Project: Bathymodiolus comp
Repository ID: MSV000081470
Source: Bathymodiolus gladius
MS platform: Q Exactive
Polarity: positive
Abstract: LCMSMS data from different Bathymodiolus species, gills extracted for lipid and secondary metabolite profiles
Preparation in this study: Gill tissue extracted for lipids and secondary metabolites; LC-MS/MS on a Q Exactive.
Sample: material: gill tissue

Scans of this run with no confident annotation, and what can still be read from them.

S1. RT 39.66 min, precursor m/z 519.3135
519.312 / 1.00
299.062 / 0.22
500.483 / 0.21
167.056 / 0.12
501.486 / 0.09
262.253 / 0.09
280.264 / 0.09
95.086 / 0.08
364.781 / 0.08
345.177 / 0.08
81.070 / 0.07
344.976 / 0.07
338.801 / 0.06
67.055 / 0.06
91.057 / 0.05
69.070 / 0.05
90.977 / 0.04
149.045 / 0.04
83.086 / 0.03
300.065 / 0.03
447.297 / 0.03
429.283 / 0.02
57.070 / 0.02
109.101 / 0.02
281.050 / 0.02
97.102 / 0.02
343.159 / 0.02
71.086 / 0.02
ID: Likely siloxane background ion. A better scan would help confirm this. (p = 0.93)

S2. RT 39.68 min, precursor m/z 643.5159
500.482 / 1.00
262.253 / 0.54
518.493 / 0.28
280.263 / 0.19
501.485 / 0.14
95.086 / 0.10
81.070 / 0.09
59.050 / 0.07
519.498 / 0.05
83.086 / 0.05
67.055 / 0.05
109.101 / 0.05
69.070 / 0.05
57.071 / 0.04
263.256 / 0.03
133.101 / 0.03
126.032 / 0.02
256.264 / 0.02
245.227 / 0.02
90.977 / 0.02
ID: The ion is C36H72N2O5P+.

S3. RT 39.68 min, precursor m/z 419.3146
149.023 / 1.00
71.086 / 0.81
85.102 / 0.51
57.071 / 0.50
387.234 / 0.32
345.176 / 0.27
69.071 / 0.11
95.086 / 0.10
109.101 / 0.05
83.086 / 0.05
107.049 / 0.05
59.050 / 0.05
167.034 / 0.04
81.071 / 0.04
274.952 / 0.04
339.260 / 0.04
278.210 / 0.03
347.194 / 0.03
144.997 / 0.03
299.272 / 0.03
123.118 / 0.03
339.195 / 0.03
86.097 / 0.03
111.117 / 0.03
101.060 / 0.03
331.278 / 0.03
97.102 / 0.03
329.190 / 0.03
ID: [M+H]+ of C26H42O4; a weak lead is Diisononyl phthalate, CC(C)CCCCCCOC(=O)c1ccccc1C(=O)OCCCCCCC(C)C or something close to it. Likely class: Benzene and substituted derivatives. (p = 0.68).
Fragment ions: 57.071 C4H9+; 59.050 C3H7O+; 69.071 C5H9+; 71.086 C5H11+; 83.086 C6H11+; 85.102 C6H13+; 95.086 C7H11+; 107.049 C7H7O+; 109.101 C8H13+; 149.023 C8H5O3+; 167.034 C8H7O4+
Ranked candidates for C26H42O4 [M+H]+: Diisononyl phthalate, CC(C)CCCCCCOC(=O)c1ccccc1C(=O)OCCCCCCC(C)C 31%; Dinonyl phthalate, CCCCCCCCCOC(=O)c1ccccc1C(=O)OCCCCCCCCC 5%; Bis(3,5,5-trimethylhexyl) phthalate, CC(CCOC(=O)c1ccccc1C(=O)OCCC(C)CC(C)(C)C)CC(C)(C)C 5%; Maxacalcitol, C=C1C(=CC=C2CCCC3(C)C2CCC3C(C)OCCC(C)(C)O)CC(O)CC1O 4%; something else 55%

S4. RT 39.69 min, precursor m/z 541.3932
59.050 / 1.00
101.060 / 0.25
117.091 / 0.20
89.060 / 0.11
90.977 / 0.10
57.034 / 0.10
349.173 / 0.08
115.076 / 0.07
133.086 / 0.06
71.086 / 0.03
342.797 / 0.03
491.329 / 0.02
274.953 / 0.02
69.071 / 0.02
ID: [M+H]+ of C27H56O10; best candidate, uncertain: PPG (9), CC(O)COC(C)COC(C)COC(C)COC(C)COC(C)COC(C)COC(C)COC(C)CO. Likely class: Organooxygen compounds. (p = 0.62).
Fragment ions: 57.034 C3H5O+; 59.050 C3H7O+; 89.060 C4H9O2+; 101.060 C5H9O2+; 115.076 C6H11O2+; 117.091 C6H13O2+; 133.086 C6H13O3+
Ranked candidates for C27H56O10 [M+H]+: PPG (9), CC(O)COC(C)COC(C)COC(C)COC(C)COC(C)COC(C)COC(C)COC(C)CO 62%; something else 38%

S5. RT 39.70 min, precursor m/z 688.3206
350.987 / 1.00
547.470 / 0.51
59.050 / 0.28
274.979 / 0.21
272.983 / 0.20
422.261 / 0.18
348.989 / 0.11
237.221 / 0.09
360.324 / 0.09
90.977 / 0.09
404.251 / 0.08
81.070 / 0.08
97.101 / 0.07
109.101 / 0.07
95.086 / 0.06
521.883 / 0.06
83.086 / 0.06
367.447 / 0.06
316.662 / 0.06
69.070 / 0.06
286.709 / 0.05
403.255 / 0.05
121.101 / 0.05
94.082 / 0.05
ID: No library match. No confident formula. By mass alone: 121.101 C9H13+, 109.101 C8H13+, 97.101 C7H13+, 95.086 C7H11+, 83.086 C6H11+, 81.070 C6H9+, 69.070 C5H9+, 59.050 C3H7O+.

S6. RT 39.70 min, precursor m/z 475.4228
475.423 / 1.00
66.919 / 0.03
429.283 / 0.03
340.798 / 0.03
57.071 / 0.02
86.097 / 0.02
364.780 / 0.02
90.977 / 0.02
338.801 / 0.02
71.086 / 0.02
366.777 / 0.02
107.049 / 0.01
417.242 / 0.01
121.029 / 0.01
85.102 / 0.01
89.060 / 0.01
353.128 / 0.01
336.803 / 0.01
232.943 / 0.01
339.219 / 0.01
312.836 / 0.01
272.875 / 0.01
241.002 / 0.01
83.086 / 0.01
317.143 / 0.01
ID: The ion is C28H56N2NaO2+. Another ion of the same compound would help confirm this.

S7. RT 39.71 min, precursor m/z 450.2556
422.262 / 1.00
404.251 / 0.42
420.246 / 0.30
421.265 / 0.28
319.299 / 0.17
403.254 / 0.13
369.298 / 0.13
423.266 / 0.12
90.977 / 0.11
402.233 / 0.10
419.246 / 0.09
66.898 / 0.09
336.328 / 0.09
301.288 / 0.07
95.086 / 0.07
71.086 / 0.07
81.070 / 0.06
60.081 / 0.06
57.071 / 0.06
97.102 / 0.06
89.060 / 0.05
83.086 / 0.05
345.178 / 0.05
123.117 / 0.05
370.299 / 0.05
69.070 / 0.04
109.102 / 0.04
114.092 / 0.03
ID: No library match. No confident formula. Mass differences fit CO to 422.262, CH2O to 420.246, CH2O2 to 404.251. By mass alone: 123.117 C9H15+, 97.102 C7H13+, 95.086 C7H11+, 89.060 C4H9O2+, 83.086 C6H11+, 81.070 C6H9+, 71.086 C5H11+, 60.081 C3H10N+.

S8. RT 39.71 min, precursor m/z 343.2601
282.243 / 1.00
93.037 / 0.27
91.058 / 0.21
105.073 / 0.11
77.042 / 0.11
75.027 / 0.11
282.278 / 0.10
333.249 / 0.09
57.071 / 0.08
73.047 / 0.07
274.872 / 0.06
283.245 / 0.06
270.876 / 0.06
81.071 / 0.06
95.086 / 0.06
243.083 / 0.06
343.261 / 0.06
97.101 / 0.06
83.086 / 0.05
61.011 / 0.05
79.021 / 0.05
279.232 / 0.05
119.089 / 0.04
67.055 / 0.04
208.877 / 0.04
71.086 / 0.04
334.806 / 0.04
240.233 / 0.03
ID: Best ion formula, uncertain: C18H35N2O4+. (p = 0.73).
Fragment ions: 57.071 C4H9+; 81.071 C6H9+; 83.086 C6H11+; 95.086 C7H11+; 97.101 C7H13+; 282.243 C17H32NO2+ (CH3NO2 lost); 343.261 C18H35N2O4+ precursor

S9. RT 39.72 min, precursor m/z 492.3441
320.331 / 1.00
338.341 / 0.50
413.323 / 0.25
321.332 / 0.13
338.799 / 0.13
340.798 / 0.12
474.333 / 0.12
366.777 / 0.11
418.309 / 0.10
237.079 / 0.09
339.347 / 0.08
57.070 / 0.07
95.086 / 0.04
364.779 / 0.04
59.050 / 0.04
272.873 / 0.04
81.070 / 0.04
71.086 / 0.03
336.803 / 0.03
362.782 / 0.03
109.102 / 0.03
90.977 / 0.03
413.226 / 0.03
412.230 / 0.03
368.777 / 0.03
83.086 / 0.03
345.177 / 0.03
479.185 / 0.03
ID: The ion is C25H51NO6P+.

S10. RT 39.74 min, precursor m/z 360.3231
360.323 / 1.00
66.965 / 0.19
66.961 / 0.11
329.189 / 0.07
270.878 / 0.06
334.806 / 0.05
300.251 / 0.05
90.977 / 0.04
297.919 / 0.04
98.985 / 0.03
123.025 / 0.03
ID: The ion is C22H43NNaO+. Another ion of the same compound would help confirm this.

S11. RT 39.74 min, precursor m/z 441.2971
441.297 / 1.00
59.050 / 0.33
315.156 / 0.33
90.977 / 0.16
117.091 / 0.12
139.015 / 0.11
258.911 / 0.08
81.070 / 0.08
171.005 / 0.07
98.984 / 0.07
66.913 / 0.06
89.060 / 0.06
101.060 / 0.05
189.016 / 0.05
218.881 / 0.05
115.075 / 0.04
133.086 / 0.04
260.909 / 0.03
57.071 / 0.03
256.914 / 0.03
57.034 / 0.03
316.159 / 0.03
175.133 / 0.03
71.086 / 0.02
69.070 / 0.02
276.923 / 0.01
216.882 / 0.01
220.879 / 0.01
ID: [M+Na]+ of C26H42O4; a weak lead is Diisononyl phthalate, CC(C)CCCCCCOC(=O)c1ccccc1C(=O)OCCCCCCC(C)C or something close to it. (p = 0.56).
Fragment ions: 57.034 C3H5O+; 57.071 C4H9+; 59.050 C3H7O+; 69.070 C5H9+; 71.086 C5H11+; 81.070 C6H9+; 101.060 C5H9O2+; 115.075 C6H11O2+; 117.091 C6H13O2+; 175.133 C9H19O3+; 189.016 C8H6NaO4+; 441.297 C26H42NaO4+ precursor
Ranked candidates for C26H42O4 [M+Na]+: Diisononyl phthalate, CC(C)CCCCCCOC(=O)c1ccccc1C(=O)OCCCCCCC(C)C 56%; Dinonyl phthalate, CCCCCCCCCOC(=O)c1ccccc1C(=O)OCCCCCCCCC 8%; Bis(3,5,5-trimethylhexyl) phthalate, CC(CCOC(=O)c1ccccc1C(=O)OCCC(C)CC(C)(C)C)CC(C)(C)C 7%; something else 29%

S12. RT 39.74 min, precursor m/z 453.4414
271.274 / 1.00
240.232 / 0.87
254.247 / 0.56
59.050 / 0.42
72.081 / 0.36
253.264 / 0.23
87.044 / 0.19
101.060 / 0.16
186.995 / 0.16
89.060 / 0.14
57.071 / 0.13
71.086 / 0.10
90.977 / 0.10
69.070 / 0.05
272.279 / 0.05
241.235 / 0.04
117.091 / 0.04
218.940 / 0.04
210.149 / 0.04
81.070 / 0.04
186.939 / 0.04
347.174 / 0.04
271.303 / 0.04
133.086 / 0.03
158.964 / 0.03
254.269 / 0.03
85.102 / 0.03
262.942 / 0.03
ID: Ion C28H57N2O2+, likely [M+H]+ of C28H56N2O2; structure open.

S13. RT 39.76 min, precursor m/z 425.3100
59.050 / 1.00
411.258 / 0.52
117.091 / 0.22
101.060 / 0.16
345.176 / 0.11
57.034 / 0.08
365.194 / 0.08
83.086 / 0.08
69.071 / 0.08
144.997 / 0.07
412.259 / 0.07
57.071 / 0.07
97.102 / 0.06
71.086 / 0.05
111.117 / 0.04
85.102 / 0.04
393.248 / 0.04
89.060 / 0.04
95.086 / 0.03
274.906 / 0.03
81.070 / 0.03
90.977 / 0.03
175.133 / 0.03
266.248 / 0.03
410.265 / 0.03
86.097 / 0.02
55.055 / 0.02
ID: Likely PPG (7), CC(O)COC(C)COC(C)COC(C)COC(C)COC(C)COC(C)CO or a close isomer (C21H44O8, [M+H]+). Likely class: Organooxygen compounds. (p = 0.85).
Fragment ions: 57.034 C3H5O+; 57.071 C4H9+; 59.050 C3H7O+; 69.071 C5H9+; 71.086 C5H11+; 83.086 C6H11+; 85.102 C6H13+; 97.102 C7H13+; 101.060 C5H9O2+; 111.117 C8H15+; 117.091 C6H13O2+
Ranked candidates for C21H44O8 [M+H]+: PPG (7), CC(O)COC(C)COC(C)COC(C)COC(C)COC(C)COC(C)CO 33%; CC(O)COCC(C)OCC(C)OCC(C)OCC(C)OCC(C)OCC(C)O 6%; something else 61%

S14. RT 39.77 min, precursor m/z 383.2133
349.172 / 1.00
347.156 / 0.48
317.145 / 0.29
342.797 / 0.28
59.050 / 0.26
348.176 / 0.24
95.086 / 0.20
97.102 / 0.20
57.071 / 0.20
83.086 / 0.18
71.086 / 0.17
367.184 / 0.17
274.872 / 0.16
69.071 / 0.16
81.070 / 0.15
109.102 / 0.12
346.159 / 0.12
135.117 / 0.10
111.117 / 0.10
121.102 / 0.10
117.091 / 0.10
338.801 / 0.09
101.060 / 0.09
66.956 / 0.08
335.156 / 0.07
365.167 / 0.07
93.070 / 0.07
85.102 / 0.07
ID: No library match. No confident formula. Mass differences fit H2O + NH3 to 348.176. By mass alone: 135.117 C10H15+, 121.102 C9H13+, 117.091 C6H13O2+, 111.117 C8H15+, 109.102 C8H13+, 101.060 C5H9O2+, 97.102 C7H13+, 95.086 C7H11+, 93.070 C7H9+, 85.102 C6H13+, 83.086 C6H11+, 81.070 C6H9+, 71.086 C5H11+, 69.071 C5H9+.

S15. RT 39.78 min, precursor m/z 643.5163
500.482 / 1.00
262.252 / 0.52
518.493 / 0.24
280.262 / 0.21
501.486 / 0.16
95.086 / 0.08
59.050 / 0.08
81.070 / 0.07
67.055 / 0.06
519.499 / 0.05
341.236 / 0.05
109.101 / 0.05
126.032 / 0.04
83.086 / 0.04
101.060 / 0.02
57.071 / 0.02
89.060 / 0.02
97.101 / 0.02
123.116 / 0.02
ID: The ion is C36H72N2O5P+.

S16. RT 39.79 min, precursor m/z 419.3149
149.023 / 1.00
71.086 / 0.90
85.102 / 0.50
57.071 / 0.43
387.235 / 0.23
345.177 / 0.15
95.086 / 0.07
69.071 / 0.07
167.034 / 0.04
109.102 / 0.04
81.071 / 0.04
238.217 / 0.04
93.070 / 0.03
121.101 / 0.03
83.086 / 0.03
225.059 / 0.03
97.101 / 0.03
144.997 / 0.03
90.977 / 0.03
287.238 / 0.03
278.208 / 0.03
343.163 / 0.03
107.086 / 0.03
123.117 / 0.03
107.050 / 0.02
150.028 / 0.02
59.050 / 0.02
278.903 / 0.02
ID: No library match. No confident formula. By mass alone: 95.086 C7H11+, 85.102 C6H13+, 71.086 C5H11+, 69.071 C5H9+.

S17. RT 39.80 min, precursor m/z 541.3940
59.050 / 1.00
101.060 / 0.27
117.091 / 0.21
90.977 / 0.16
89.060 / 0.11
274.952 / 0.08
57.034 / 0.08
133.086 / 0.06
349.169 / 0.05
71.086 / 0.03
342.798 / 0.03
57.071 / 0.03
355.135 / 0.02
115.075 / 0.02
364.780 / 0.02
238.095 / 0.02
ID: [M+H]+ of C27H56O10; best candidate, uncertain: PPG (9), CC(O)COC(C)COC(C)COC(C)COC(C)COC(C)COC(C)COC(C)COC(C)CO. (p = 0.63).
Fragment ions: 57.034 C3H5O+; 59.050 C3H7O+; 89.060 C4H9O2+; 101.060 C5H9O2+; 117.091 C6H13O2+; 133.086 C6H13O3+
Ranked candidates for C27H56O10 [M+H]+: PPG (9), CC(O)COC(C)COC(C)COC(C)COC(C)COC(C)COC(C)COC(C)COC(C)CO 63%; something else 37%

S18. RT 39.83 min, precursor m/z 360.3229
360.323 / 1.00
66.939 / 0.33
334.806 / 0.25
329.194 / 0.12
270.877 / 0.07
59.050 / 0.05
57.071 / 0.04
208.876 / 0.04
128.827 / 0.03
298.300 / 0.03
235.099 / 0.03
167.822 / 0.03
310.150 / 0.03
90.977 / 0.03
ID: The ion is C22H43NNaO+. Another ion of the same compound would help confirm this.

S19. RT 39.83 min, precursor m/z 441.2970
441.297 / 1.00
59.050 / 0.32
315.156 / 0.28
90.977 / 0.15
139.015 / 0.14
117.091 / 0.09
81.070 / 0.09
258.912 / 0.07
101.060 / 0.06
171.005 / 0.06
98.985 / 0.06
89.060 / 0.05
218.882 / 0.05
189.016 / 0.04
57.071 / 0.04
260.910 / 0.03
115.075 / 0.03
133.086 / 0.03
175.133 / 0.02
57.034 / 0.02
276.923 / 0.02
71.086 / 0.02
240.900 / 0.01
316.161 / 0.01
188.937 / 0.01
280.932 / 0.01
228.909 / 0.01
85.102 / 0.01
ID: [M+Na]+ of C26H42O4; a weak lead is Diisononyl phthalate, CC(C)CCCCCCOC(=O)c1ccccc1C(=O)OCCCCCCC(C)C or something close to it. (p = 0.56).
Fragment ions: 57.034 C3H5O+; 57.071 C4H9+; 59.050 C3H7O+; 71.086 C5H11+; 81.070 C6H9+; 101.060 C5H9O2+; 115.075 C6H11O2+; 117.091 C6H13O2+; 175.133 C9H19O3+; 189.016 C8H6NaO4+; 441.297 C26H42NaO4+ precursor
Ranked candidates for C26H42O4 [M+Na]+: Diisononyl phthalate, CC(C)CCCCCCOC(=O)c1ccccc1C(=O)OCCCCCCC(C)C 56%; Dinonyl phthalate, CCCCCCCCCOC(=O)c1ccccc1C(=O)OCCCCCCCCC 8%; Bis(3,5,5-trimethylhexyl) phthalate, CC(CCOC(=O)c1ccccc1C(=O)OCCC(C)CC(C)(C)C)CC(C)(C)C 7%; something else 29%
